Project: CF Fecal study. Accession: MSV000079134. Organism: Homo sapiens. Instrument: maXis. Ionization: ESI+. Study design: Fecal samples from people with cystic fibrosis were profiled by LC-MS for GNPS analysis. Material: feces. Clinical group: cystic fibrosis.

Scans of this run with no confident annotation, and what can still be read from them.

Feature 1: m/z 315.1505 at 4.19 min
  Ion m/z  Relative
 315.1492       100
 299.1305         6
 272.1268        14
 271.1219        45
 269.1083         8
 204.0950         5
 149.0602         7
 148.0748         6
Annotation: Tentative composition C21H19N2O+. This scan alone may not settle the call. Confidence 0.70.
Assigned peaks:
- 148.0748 C9H10NO+
- 271.1219 C19H15N2+ (C2H4O lost)
- 299.1305 C21H17NO+•
- 315.1492 C21H19N2O+ precursor

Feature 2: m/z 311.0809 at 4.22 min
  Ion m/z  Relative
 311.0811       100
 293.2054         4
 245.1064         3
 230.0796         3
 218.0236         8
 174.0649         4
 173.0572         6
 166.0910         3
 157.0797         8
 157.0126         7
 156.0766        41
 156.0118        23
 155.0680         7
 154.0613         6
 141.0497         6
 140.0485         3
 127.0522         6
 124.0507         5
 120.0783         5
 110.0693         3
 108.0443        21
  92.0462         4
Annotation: Likely Sulfadimethoxine, COc1cc(NS(=O)(=O)c2ccc(N)cc2)nc(OC)n1 (C12H14N4O4S, [M+H]+). Likely class: Benzene and substituted derivatives. Confidence 0.77.
Ranked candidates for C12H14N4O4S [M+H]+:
- Sulfadimethoxine, COc1cc(NS(=O)(=O)c2ccc(N)cc2)nc(OC)n1 0.77
- sulphamoprine, COc1cc(OC)nc(NS(=O)(=O)c2ccc(N)cc2)n1 0.09
- Sulfadoxine, COc1ncnc(NS(=O)(=O)c2ccc(N)cc2)c1OC 0.05
- other 0.09
Assigned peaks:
- 108.0443 C6H6NO+
- 124.0507 C5H6N3O+
- 154.0613 C6H8N3O2+
- 155.0680 C6H9N3O2+•
- 156.0118 C6H6NO2S+
- 156.0766 C6H10N3O2+
- 218.0236 C6H8N3O4S+ (C6H7N lost)
- 311.0811 C12H15N4O4S+ precursor

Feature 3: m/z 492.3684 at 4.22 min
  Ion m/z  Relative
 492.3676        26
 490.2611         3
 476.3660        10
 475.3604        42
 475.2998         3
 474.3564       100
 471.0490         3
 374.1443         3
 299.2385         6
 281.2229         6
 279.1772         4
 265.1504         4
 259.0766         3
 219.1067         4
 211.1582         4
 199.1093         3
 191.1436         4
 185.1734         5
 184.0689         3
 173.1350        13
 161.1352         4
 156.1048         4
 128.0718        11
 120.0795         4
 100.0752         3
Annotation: Tentative composition C29H50NO5+. This scan alone may not settle the call. Confidence 0.75.
Assigned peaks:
- 474.3564 C29H48NO4+ (H2O lost)
- 492.3676 C29H50NO5+ precursor

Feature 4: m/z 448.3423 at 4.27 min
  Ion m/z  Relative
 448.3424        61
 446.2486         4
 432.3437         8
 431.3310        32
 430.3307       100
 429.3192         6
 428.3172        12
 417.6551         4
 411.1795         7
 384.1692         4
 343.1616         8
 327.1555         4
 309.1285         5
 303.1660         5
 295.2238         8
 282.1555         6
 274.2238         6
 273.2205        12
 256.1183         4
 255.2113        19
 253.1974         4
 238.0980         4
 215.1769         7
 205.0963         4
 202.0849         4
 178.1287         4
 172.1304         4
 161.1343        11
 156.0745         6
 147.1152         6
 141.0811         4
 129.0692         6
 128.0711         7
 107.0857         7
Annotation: Composition C27H46NO4+; not identified further. This scan alone may not settle the call. Confidence 0.98.
Assigned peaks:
- 107.0857 C8H11+
- 128.0711 C6H10NO2+
- 129.0692 C10H9+
- 255.2113 C19H27+
- 273.2205 C19H29O+
- 430.3307 C27H44NO3+ (H2O lost)
- 448.3424 C27H46NO4+ precursor

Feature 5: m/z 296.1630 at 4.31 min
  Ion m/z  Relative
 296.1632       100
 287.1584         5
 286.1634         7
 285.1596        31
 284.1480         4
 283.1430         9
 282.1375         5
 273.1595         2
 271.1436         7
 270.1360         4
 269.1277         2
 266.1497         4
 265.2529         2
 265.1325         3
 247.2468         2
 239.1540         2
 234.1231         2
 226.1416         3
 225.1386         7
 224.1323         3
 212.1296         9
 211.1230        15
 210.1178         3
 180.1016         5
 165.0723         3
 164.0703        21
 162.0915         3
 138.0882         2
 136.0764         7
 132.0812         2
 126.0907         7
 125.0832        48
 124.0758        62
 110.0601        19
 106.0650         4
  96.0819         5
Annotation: By mass alone: 124.0758 C7H10NO+, 110.0601 C6H8NO+, 106.0650 C7H8N+. Formula: undetermined. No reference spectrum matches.

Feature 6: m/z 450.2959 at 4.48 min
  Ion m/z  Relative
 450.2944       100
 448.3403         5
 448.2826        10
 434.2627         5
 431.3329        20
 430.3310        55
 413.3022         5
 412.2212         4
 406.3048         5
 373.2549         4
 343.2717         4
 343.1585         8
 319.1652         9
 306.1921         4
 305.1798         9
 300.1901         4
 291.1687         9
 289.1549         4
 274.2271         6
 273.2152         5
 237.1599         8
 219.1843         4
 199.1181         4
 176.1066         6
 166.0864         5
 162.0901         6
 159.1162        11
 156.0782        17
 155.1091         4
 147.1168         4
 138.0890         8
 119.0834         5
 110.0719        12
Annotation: By mass alone: 166.0864 C9H12NO2+, 159.1162 C12H15+, 147.1168 C11H15+. Formula: undetermined. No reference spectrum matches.

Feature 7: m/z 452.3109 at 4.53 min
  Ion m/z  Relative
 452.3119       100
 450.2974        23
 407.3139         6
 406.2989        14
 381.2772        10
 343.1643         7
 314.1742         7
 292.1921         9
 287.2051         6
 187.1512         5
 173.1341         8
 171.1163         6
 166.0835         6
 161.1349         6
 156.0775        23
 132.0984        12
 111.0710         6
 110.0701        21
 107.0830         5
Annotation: Tentative composition C24H42N3O5+. This scan alone may not settle the call.

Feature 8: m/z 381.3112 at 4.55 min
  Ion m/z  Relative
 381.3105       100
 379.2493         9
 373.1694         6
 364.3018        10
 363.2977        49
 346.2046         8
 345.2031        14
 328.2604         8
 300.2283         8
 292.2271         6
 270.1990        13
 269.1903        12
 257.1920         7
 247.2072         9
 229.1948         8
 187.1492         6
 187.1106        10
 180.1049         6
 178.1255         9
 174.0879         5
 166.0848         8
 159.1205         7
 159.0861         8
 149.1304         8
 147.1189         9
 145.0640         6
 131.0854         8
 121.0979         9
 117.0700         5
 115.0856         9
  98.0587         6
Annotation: Tentative composition C22H41N2O3+. This scan alone may not settle the call.

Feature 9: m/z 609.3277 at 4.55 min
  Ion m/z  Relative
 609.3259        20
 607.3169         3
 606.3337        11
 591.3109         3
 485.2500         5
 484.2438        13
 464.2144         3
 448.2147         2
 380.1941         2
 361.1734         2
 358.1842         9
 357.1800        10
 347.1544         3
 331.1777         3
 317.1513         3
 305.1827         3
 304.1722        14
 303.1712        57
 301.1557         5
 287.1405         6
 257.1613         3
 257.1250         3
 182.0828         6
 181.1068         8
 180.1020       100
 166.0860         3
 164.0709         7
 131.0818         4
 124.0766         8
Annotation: Likely formula C33H44N4O7 ([M+H]+, ion C33H45N4O7+). Confidence 0.84.
Ranked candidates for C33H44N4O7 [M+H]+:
- CCC1=C(C)C(Cc2[nH]c(Cc3[nH]c(CC4NC(=O)C(C)=C4CCO)c(C)c3CCC(=O)O)c(CCC(=O)O)c2C)NC1=O 0.30
- CC=C1C(=O)NC(Cc2[nH]c(Cc3[nH]c(=CC4NC(=O)C(C)C4CC)c(=CO)c3CCC(=O)O)c(CCC(=O)O)c2C)C1C 0.04
- CCC1C(=O)NC(Cc2[nH]c(Cc3[nH]c(C=C4NC(=O)C(C)C4CC)c(C)c3CCC(=O)O)c(CCC(=O)O)c2C)C1=CO 0.04
- other 0.62
Assigned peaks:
- 164.0709 C9H10NO2+
- 180.1020 C10H14NO2+
- 301.1557 C17H21N2O3+
- 303.1712 C17H23N2O3+
- 357.1800 C20H25N2O4+
- 484.2438 C26H34N3O6+
- 609.3259 C33H45N4O7+ precursor

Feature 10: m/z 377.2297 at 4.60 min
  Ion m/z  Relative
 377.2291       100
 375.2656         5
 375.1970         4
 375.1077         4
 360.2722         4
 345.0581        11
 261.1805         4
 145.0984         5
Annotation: Tentative composition C20H34NaO5+.

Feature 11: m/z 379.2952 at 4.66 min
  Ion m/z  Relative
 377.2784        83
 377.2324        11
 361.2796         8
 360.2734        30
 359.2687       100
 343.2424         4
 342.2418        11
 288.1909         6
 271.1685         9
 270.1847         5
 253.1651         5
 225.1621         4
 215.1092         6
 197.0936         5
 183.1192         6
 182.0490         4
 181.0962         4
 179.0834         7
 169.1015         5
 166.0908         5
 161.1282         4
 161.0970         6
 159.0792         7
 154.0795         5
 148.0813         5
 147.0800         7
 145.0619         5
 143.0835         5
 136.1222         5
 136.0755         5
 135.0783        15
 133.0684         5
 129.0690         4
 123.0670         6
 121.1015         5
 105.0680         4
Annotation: Tentative composition C22H39N2O3+. This scan alone may not settle the call.

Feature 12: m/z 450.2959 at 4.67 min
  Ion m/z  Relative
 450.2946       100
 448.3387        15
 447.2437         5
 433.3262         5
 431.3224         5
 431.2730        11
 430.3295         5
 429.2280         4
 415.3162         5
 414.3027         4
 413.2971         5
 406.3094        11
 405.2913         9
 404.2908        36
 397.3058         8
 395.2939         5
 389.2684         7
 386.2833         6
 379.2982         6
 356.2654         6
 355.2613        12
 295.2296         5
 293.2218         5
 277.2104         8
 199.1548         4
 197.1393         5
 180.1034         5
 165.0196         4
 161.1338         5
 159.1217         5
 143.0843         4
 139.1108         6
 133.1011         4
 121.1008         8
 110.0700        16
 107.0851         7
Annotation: Neutral losses: CH2O2 to 404.2908. By mass alone: 133.1011 C10H13+, 121.1008 C9H13+, 107.0851 C8H11+. Formula: undetermined. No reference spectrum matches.

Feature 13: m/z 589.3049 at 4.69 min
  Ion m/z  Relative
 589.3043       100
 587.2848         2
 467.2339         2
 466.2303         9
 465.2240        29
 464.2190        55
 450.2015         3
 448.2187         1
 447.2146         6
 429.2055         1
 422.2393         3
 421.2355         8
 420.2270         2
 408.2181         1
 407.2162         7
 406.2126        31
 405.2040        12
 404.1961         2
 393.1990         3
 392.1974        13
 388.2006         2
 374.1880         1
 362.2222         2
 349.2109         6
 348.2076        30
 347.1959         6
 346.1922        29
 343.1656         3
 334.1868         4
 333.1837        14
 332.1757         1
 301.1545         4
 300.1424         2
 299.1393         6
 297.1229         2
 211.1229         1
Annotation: Likely formula C33H40N4O6 ([M+H]+, ion C33H41N4O6+). Confidence 0.85.
Ranked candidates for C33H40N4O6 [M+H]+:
- CC=C1C(=CC2=NC(=Cc3[nH]c(CC4NC(=O)C(CC)=C4C)c(C)c3CCC(=O)O)C(CCC(=O)O)=C2C)NC(=O)C1C (in silico) 0.13
- other 0.87
Assigned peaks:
- 299.1393 C17H19N2O3+
- 301.1545 C17H21N2O3+
- 333.1837 C23H25O2+
- 343.1656 C19H23N2O4+
- 348.2076 C22H26N3O+
- 392.1974 C23H26N3O3+
- 406.2126 C24H28N3O3+
- 420.2270 C25H30N3O3+
- 450.2015 C25H28N3O5+
- 465.2240 C26H31N3O5+•
- 589.3043 C33H41N4O6+ precursor

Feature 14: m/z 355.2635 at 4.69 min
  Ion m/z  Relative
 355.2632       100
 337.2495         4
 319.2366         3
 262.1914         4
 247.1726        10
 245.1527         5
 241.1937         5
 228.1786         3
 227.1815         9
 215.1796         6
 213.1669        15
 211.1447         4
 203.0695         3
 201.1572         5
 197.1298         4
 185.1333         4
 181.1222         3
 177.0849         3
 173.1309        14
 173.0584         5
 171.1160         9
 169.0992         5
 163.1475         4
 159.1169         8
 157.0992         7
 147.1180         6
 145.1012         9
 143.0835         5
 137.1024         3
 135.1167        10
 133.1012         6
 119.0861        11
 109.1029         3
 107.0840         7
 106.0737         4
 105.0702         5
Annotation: Composition C24H35O2+; not identified further.

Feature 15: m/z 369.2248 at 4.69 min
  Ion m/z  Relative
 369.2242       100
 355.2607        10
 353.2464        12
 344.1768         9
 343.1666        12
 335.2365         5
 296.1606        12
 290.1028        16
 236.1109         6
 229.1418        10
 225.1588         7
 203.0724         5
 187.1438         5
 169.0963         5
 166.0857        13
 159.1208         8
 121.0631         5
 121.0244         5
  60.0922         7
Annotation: Composition C18H34NaO6+; not identified further. Another ion of the same compound would help confirm this.
